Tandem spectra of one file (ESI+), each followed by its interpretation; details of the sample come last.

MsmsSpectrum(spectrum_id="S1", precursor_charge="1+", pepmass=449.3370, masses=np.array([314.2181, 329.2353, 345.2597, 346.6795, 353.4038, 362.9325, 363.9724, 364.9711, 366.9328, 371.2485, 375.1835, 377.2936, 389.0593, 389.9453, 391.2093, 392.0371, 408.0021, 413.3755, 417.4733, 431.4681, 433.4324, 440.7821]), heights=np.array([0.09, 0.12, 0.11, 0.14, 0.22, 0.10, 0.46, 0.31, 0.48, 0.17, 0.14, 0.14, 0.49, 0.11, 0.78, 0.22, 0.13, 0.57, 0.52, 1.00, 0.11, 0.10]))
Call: Ion formula probably C26H45N2O4+. This scan alone may not settle the call. Some main peaks are unassigned, so the spectrum may be mixed. Observed at 817 s.

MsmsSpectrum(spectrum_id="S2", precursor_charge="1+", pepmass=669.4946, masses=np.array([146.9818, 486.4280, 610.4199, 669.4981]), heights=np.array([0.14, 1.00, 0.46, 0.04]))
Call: Tentatively the lipid SM 30:1;O2 (C35H71N2O6P, [M+Na]+). Observed at 820 s.
Peak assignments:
- 146.9818 C2H5NaO4P+
- 486.4280 C30H57NNaO2+
- 610.4199 C32H62NNaO6P+
- 669.4981 C35H71N2NaO6P+ precursor

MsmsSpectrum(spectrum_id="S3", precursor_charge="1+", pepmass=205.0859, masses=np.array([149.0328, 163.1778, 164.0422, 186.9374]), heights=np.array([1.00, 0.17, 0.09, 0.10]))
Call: Ion formula probably C12H13O3+. This scan alone may not settle the call. Some main peaks are unassigned, so the spectrum may be mixed. Observed at 823 s.

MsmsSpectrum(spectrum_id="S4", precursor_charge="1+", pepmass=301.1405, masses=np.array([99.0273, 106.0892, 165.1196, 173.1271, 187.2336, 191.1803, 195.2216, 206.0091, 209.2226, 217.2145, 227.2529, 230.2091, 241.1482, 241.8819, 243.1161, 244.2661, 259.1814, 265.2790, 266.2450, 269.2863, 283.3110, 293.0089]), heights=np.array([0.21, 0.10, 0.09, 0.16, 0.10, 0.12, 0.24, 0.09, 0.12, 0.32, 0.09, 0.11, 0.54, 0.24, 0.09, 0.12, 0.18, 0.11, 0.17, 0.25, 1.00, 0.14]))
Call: Ion formula probably C16H22NaO4+. This scan alone may not settle the call. Some main peaks are unassigned, so the spectrum may be mixed. Observed at 829 s.

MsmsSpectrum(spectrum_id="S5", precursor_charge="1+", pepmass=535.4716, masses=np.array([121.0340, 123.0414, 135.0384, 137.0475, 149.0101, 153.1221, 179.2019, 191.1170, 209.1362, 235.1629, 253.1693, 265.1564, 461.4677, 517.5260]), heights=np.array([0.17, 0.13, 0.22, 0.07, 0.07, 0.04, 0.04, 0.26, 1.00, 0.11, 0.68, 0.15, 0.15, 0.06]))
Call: Composition C34H63O4+; not identified further. This scan alone may not settle the call. Some main peaks are unassigned, so the spectrum may be mixed. Observed at 832 s.

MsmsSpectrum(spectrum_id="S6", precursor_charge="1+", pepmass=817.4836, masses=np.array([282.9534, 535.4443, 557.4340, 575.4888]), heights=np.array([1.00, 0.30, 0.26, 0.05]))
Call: Ion formula probably C40H75NaO13P+. This scan alone may not settle the call. Observed at 833 s.

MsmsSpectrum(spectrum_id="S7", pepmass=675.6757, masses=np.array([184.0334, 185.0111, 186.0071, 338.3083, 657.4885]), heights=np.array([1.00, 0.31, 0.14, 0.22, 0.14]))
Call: Composition C44H87N2O2+; not identified further. This scan alone may not settle the call. Some main peaks are unassigned, so the spectrum may be mixed. Observed at 846 s.

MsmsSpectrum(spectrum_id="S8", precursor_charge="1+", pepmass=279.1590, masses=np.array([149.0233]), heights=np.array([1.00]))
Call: Ion C16H23O4+, likely [M+H]+ of C16H22O4; structure open. Observed at 849 s.
Peak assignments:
- 149.0233 C8H5O3+
Chance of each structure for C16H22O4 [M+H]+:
- Dibutyl phthalate, CCCCOC(=O)c1ccccc1C(=O)OCCCC: 0.30
- Diisobutyl phthalate, CC(C)COC(=O)c1ccccc1C(=O)OCC(C)C: 0.11
- MEHP, CCCCC(CC)COC(=O)c1ccccc1C(=O)O: 0.07
- Octyl hydrogen phthalate, CCCCCCCCOC(=O)c1ccccc1C(=O)O: 0.05
- not listed: 0.47

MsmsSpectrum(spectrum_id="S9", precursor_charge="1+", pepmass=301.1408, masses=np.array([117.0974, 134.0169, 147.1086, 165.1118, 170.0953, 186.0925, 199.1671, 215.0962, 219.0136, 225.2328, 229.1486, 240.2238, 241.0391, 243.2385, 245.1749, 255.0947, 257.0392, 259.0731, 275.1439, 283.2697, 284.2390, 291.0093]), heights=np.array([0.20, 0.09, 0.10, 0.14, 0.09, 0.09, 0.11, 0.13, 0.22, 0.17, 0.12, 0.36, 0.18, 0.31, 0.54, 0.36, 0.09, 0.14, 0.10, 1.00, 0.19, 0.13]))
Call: Composition C16H22NaO4+; not identified further. This ion alone may not settle the call. Some main peaks are unassigned, so the spectrum may be mixed. Observed at 856 s.

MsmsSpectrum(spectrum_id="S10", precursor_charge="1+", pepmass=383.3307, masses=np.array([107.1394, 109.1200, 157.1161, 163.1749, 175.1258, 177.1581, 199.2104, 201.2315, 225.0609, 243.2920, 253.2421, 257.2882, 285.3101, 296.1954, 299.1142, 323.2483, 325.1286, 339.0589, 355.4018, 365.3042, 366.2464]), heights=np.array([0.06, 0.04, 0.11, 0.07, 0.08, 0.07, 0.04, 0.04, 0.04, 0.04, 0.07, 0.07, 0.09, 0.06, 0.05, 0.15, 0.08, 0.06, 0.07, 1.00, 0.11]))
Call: Ion formula probably C27H43O+. This scan alone may not settle the call. Some main peaks are unassigned, so the spectrum may be mixed. Observed at 857 s.

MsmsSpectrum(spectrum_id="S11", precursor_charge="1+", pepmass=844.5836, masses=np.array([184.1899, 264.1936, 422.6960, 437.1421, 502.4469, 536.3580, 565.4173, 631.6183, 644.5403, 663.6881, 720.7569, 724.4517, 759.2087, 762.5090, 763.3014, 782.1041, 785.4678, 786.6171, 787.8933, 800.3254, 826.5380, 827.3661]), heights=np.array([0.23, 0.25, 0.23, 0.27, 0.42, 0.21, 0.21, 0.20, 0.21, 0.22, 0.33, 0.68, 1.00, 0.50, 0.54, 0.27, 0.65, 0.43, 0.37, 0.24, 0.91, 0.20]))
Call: Ion formula probably C49H83NO8P+. Some main peaks are unassigned, so the spectrum may be mixed. Observed at 873 s.

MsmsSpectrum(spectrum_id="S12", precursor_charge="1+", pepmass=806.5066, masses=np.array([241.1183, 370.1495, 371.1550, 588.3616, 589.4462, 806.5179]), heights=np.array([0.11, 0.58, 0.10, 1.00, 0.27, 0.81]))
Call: Ion formula probably C48H69N3NaO6+. This scan alone may not settle the call. Observed at 873 s.

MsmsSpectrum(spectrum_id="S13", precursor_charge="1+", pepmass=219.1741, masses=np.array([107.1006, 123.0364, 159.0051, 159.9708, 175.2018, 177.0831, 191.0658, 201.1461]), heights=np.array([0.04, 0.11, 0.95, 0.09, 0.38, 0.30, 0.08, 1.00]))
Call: Ion formula probably C15H23O+. This scan alone may not settle the call. Some main peaks are unassigned, so the spectrum may be mixed. Observed at 875 s.

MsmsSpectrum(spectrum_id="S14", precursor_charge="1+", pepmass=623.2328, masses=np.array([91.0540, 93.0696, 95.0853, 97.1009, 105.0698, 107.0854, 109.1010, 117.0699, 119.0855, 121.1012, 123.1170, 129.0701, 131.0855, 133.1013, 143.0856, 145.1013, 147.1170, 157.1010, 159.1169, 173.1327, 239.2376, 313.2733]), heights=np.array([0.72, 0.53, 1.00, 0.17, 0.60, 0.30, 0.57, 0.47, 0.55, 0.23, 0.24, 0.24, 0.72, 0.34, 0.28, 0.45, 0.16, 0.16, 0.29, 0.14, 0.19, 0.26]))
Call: Tentative formulas, best first: C30H39O14+ (score 0.81, explains 100%). The first would be C30H38O14 as [M+H]+. Assuming C30H39O14+: fragments: 239.2376 C16H31O+, 173.1327 C13H17+, 159.1169 C12H15+, 157.1010 C12H13+, 147.1170 C11H15+, 145.1013 C11H13+, 143.0856 C11H11+, 133.1013 C10H13+, 131.0855 C10H11+, 129.0701 C10H9+, 123.1170 C9H15+, 121.1012 C9H13+, 119.0855 C9H11+, 117.0699 C9H9+, 109.1010 C8H13+, 107.0854 C8H11+, 105.0698 C8H9+, 97.1009 C7H13+, 95.0853 C7H11+, 93.0696 C7H9+, 91.0540 C7H7+. Observed at 876 s.

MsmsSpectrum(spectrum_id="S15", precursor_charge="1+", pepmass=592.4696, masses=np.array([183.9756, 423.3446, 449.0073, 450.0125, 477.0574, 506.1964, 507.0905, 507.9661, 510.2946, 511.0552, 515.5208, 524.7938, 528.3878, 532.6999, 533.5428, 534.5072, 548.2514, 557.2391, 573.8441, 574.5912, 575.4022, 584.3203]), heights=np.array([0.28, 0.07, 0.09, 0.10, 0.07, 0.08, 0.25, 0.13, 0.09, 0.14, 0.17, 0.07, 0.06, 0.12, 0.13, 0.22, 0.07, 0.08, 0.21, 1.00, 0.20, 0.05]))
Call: Composition C32H67NO6P+; not identified further. This scan alone may not settle the call. Some main peaks are unassigned, so the spectrum may be mixed. Observed at 884 s.

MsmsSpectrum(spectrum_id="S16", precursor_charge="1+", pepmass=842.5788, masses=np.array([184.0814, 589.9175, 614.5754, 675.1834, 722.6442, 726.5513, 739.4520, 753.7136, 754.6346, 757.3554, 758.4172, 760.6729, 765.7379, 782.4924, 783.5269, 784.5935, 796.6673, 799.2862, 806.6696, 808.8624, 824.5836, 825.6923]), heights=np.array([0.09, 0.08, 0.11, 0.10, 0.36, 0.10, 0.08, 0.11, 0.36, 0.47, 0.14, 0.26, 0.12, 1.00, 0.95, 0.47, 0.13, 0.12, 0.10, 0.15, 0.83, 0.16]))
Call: Ion formula probably C50H76N5O6+. This ion alone may not settle the call. Observed at 886 s.

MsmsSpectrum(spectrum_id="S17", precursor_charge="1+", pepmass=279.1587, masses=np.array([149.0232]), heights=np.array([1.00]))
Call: Ion C16H23O4+, likely [M+H]+ of C16H22O4; structure open. Likely class: Benzene and substituted derivatives. This scan alone may not settle the call. Observed at 888 s.
Peak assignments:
- 149.0232 C8H5O3+
Chance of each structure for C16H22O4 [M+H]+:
- Dibutyl phthalate, CCCCOC(=O)c1ccccc1C(=O)OCCCC: 0.30
- Octyl hydrogen phthalate, CCCCCCCCOC(=O)c1ccccc1C(=O)O: 0.04
- Diisobutyl phthalate, CC(C)COC(=O)c1ccccc1C(=O)OCC(C)C: 0.04
- not listed: 0.62

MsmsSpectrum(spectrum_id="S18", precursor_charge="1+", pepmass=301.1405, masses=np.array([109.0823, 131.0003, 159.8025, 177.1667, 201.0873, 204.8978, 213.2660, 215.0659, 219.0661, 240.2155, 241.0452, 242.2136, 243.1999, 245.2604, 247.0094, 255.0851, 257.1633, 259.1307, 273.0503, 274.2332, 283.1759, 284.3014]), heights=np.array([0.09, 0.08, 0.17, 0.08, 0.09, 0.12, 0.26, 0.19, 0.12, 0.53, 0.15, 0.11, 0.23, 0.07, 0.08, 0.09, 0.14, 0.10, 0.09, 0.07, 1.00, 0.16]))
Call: Ion formula probably C16H22NaO4+. This scan alone may not settle the call. Some main peaks are unassigned, so the spectrum may be mixed. Observed at 898 s.

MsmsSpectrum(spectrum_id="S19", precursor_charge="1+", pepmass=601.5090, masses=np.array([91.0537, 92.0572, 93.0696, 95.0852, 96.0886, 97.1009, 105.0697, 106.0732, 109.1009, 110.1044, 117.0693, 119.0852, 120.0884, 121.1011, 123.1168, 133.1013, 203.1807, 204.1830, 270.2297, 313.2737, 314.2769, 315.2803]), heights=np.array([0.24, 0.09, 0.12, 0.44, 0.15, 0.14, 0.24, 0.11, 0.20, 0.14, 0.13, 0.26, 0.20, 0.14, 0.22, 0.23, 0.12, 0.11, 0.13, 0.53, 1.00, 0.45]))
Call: Fragments with one fitting formula: 133.1013 C10H13+, 123.1168 C9H15+, 121.1011 C9H13+, 119.0852 C9H11+, 117.0693 C9H9+, 109.1009 C8H13+, 105.0697 C8H9+, 97.1009 C7H13+, 95.0852 C7H11+, 93.0696 C7H9+, 91.0537 C7H7+. Possible markers: 91.0537 (benzyl or tropylium). Observed at 910 s.

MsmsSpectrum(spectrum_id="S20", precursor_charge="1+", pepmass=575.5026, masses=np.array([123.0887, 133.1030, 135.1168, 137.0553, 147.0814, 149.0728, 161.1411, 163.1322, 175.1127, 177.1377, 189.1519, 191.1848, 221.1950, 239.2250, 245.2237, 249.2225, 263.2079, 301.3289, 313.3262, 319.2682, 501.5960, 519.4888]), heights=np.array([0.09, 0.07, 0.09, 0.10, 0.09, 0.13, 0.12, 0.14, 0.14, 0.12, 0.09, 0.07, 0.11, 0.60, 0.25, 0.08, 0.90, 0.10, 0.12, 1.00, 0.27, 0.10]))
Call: Ion formula probably C37H67O4+. Some main peaks are unassigned, so the spectrum may be mixed. Observed at 918 s.

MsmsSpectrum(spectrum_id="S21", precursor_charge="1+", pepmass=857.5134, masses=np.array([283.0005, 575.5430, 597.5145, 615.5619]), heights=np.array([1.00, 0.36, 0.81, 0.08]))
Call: Ion C43H79NaO13P+, likely [M+Na]+ of C43H79O13P; structure open. This scan alone may not settle the call. Observed at 918 s.

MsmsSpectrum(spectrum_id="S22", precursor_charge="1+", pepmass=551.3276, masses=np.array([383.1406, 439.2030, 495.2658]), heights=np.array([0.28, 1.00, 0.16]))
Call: [M+H]+ of C34H47O4P; best candidate, uncertain: bis(2,4-ditert-butylphenyl) phenyl phosphate, CC(C)(C)c1ccc(OP(=O)(Oc2ccccc2)Oc2ccc(C(C)(C)C)cc2C(C)(C)C)c(C(C)(C)C)c1. Likely class: Organic phosphoric acids and derivatives. Observed at 919 s.
Peak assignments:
- 383.1406 C22H24O4P+
- 439.2030 C26H32O4P+
- 495.2658 C30H40O4P+
Chance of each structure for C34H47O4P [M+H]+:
- bis(2,4-ditert-butylphenyl) phenyl phosphate, CC(C)(C)c1ccc(OP(=O)(Oc2ccccc2)Oc2ccc(C(C)(C)C)cc2C(C)(C)C)c(C(C)(C)C)c1: 0.55
- not listed: 0.45

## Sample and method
MS platform: LTQ Velos ETD
Method: LC-MS/MS lipidomics positive mode
Run type: pooled QC
Dataset: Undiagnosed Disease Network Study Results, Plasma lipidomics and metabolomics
